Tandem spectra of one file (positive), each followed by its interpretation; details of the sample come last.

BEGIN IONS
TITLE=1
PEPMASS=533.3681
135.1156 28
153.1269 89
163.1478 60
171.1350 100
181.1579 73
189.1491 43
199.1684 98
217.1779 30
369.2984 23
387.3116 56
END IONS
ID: Ion formula C28H53O9+; adduct and structure open. Likely class: Fatty Acyls. (p = 0.98). Retention 6.5 min.
Assigned peaks: m/z 135.1156 C10H15+; m/z 153.1269 C10H17O+; m/z 163.1478 C12H19+; m/z 181.1579 C12H21O+; m/z 199.1684 C12H23O2+; m/z 217.1779 C12H25O3+; m/z 369.2984 C22H41O4+ loss of C6H12O5

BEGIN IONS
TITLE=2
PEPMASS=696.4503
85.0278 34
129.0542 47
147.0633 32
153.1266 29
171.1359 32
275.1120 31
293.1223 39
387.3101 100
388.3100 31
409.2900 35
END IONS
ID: Ion formula C34H66NO13+; adduct and structure open. Likely class: Fatty Acyls. (p = 0.96). Retention 6.5 min.
Assigned peaks: m/z 85.0278 C4H5O2+; m/z 129.0542 C6H9O3+; m/z 147.0633 C6H11O4+; m/z 153.1266 C10H17O+; m/z 171.1359 C10H19O2+; m/z 275.1120 C12H19O7+; m/z 293.1223 C12H21O8+

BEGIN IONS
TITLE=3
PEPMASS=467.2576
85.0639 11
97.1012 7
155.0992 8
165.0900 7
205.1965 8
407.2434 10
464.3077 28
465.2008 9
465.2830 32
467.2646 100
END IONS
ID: Fragments with one fitting formula: 97.1012 C7H13+. Formula: undetermined. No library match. Retention 6.6 min.

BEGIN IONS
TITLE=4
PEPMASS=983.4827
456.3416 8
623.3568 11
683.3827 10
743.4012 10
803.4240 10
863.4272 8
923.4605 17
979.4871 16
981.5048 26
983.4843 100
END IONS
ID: Losses from the precursor: C2H4O2 to 923.4605. Formula: undetermined. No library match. Retention 6.6 min.

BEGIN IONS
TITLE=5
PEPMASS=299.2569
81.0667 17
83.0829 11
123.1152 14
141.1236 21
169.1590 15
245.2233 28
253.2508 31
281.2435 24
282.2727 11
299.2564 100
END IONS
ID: Ion formula C18H35O3+; adduct and structure open. Retention 6.6 min.

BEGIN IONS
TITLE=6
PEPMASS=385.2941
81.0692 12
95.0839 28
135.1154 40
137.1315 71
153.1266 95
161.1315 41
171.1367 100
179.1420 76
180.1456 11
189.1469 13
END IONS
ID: Tentative composition C22H41O5+. (p = 0.72). Retention 6.7 min.
Assigned peaks: m/z 81.0692 C6H9+; m/z 135.1154 C10H15+; m/z 137.1315 C10H17+; m/z 153.1266 C10H17O+; m/z 161.1315 C12H17+; m/z 171.1367 C10H19O2+; m/z 179.1420 C12H19O+; m/z 189.1469 C10H21O3+ loss of C12H20O2

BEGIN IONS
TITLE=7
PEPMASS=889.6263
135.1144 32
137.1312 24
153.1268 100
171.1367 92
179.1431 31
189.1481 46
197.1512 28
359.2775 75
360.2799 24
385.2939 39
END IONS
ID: Fragments with one fitting formula: 153.1268 C10H17O+, 137.1312 C10H17+. Formula: undetermined. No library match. Retention 6.7 min.

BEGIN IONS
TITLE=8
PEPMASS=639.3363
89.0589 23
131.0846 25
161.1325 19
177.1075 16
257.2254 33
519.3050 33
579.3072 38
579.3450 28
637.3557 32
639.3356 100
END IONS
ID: Fragments with one fitting formula: 131.0846 C10H11+, 89.0589 C4H9O2+. Formula: undetermined. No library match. Retention 6.7 min.

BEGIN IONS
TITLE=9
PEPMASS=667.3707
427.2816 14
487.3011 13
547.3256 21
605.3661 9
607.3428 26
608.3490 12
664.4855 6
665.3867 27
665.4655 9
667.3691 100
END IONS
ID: Formula: undetermined. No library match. Retention 6.8 min.

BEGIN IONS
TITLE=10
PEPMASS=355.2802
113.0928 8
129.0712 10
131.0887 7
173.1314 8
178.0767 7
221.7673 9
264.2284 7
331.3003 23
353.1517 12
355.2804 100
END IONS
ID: Ion formula C19H40NaO4+; adduct and structure open. This ion alone may not settle the call. Retention 6.8 min.

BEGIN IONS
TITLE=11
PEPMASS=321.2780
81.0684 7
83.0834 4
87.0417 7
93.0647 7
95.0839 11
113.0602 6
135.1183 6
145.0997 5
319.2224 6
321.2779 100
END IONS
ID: Ion formula C21H37O2+; adduct and structure open. Retention 6.8 min.

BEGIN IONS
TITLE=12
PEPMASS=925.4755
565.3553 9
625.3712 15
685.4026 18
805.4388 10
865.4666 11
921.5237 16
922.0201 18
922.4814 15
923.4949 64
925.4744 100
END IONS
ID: Tentative composition C45H74NaO18+. This scan alone may not settle the call. Retention 6.8 min.

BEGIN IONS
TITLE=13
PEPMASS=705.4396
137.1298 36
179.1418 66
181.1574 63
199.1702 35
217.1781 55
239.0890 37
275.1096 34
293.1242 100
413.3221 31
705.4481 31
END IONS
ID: Tentative composition C34H66NaO13+. This scan alone may not settle the call. (p = 0.68). Retention 6.8 min.
Assigned peaks: m/z 179.1418 C12H19O+; m/z 181.1574 C12H21O+; m/z 217.1781 C12H25O3+; m/z 239.0890 C12H15O5+
Possible structures for C34H66O13 [M+Na]+ (probability): CCCCCCCCCCCCCC(=O)OCCOCCOCCOCCOCCOCCOCCOCCOCCOCC(=O)O (in silico) 0.14; not listed 0.86

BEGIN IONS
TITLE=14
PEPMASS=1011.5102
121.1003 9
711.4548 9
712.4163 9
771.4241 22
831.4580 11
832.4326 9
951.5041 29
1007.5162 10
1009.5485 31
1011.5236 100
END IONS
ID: Tentative composition C49H80NaO20+. This scan alone may not settle the call. Retention 6.8 min.

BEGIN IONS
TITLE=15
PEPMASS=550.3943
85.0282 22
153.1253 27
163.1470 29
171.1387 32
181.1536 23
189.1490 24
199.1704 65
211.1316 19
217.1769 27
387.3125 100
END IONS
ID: Fragments with one fitting formula: 163.1470 C12H19+, 85.0282 C4H5O2+. Formula: undetermined. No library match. Retention 6.9 min.

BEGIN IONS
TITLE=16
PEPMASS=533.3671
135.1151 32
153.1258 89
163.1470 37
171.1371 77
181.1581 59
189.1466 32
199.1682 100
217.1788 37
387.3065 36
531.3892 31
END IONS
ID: [M+H]+ of C28H52O9; a weak lead is CCCCCCCCCC(CC(=O)OC(CCCCCCC)CC(=O)O)OC1OC(C)C(O)C(O)C1O or something close to it. Likely class: Fatty Acyls. (p = 0.52). Retention 6.9 min.
Assigned peaks: m/z 135.1151 C10H15+; m/z 153.1258 C10H17O+; m/z 163.1470 C12H19+; m/z 171.1371 C10H19O2+; m/z 181.1581 C12H21O+; m/z 189.1466 C10H21O3+; m/z 199.1682 C12H23O2+; m/z 217.1788 C12H25O3+; m/z 387.3065 C22H43O5+ loss of C6H10O4
Possible structures for C28H52O9 [M+H]+ (probability): CCCCCCCCCC(CC(=O)OC(CCCCCCC)CC(=O)O)OC1OC(C)C(O)C(O)C1O 0.26; CCCCCCCCCC(CC(=O)O)OC(=O)CC(CCCCCCC)OC1OC(C)C(O)C(O)C1O 0.18; not listed 0.56

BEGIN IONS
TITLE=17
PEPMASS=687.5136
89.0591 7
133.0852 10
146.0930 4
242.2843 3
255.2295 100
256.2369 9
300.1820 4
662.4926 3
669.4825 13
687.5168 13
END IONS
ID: Tentative composition C35H73O12+. The selected precursor is its M+2 isotope peak. (p = 0.66). Retention 6.9 min.

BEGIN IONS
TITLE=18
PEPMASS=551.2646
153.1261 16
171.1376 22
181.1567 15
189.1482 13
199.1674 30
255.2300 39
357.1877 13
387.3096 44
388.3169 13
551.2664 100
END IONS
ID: Fragments with one fitting formula: 171.1376 C10H19O2+. Formula: undetermined. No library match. Retention 6.9 min.

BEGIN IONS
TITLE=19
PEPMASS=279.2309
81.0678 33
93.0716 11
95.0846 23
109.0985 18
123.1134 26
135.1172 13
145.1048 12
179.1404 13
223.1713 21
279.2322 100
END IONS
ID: Fragments with one fitting formula: 95.0846 C7H11+. Formula: undetermined. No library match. Retention 6.9 min.

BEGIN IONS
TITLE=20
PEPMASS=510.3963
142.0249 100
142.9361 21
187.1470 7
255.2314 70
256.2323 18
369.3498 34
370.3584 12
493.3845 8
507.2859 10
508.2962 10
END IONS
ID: Ion C26H56NO8+, likely [M+NH4]+ of C26H52O8; structure open. This scan alone may not settle the call. (p = 0.81). Retention 7.0 min.
Assigned peaks: m/z 142.0249 C6H6O4+•; m/z 187.1470 C14H19+; m/z 255.2314 C16H31O2+
Possible structures for C26H52O8 [M+NH4]+ (probability): CCCCCCCCCCCCCC(=O)OCCOCCOCCOCCOCCOCCO 0.47; not listed 0.53

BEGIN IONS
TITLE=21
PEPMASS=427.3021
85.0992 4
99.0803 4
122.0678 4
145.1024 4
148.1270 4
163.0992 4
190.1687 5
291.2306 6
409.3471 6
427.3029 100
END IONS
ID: Ion formula C22H44NaO6+; adduct and structure open. This ion alone may not settle the call. Retention 7.0 min.

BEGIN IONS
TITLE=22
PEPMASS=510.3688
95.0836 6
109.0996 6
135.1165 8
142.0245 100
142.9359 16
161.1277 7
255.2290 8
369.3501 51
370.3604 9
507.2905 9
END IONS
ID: Likely CC(C)CCCC(C)C1CCC2C3CC=C4CC(OP(=O)(O)OCCN)CCC4(C)C3CCC12C or a close isomer (C29H52NO4P, [M+H]+). Likely class: Steroids and steroid derivatives. (p = 0.73). Retention 7.0 min.
Assigned peaks: m/z 109.0996 C8H13+; m/z 135.1165 C10H15+; m/z 142.0245 C2H9NO4P+; m/z 369.3501 C27H45+ loss of C2H8NO4P
Possible structures for C29H52NO4P [M+H]+ (probability): CC(C)CCCC(C)C1CCC2C3CC=C4CC(OP(=O)(O)OCCN)CCC4(C)C3CCC12C 0.34; not listed 0.66

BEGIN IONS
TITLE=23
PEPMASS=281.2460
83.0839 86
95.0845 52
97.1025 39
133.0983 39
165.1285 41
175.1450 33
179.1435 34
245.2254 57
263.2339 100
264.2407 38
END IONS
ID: Ion formula C18H33O2+; adduct and structure open. This scan alone may not settle the call. Retention 7.3 min.

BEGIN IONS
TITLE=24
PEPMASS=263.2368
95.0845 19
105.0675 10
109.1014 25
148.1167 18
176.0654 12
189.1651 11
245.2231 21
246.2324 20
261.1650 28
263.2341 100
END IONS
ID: Ion formula C18H31O+; adduct and structure open. This scan alone may not settle the call. Retention 7.3 min.

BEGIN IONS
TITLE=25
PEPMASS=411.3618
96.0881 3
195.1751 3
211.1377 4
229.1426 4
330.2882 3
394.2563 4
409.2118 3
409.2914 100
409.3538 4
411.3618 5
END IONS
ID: Tentative composition C29H47O+. This scan alone may not settle the call. Some main peaks are unassigned, so the spectrum may be mixed. Retention 7.3 min.

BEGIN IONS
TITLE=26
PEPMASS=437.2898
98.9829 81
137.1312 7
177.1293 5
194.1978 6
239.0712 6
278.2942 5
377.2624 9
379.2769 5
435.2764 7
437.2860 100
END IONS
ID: Tentative composition C25H41O6+. This scan alone may not settle the call. Retention 7.4 min.

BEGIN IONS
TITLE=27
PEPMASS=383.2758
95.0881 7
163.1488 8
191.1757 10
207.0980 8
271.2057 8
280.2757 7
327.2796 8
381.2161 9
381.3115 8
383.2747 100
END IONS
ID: Tentative composition C22H39O5+. This scan alone may not settle the call. Retention 7.4 min.

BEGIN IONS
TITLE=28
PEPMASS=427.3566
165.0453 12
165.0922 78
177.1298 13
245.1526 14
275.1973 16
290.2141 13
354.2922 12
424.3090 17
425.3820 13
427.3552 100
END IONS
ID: Ion formula C29H47O2+; adduct and structure open. This scan alone may not settle the call. Retention 7.4 min.

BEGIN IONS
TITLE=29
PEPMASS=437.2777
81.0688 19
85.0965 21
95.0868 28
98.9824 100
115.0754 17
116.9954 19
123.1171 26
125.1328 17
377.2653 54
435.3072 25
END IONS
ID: Fragments with one fitting formula: 115.0754 C6H11O2+, 81.0688 C6H9+. Formula: undetermined. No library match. Retention 7.4 min.

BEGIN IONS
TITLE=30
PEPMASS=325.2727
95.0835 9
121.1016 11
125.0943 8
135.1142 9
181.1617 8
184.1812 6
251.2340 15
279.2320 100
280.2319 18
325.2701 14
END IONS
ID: Tentative composition C20H37O3+. Retention 7.5 min.

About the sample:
Organism: Homo sapiens
Instrument: maXis
Study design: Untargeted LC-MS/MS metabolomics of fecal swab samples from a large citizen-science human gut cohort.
Clinical group: healthy
Extract: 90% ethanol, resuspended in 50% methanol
Material: feces
Dataset: AmericanGut3K dataset
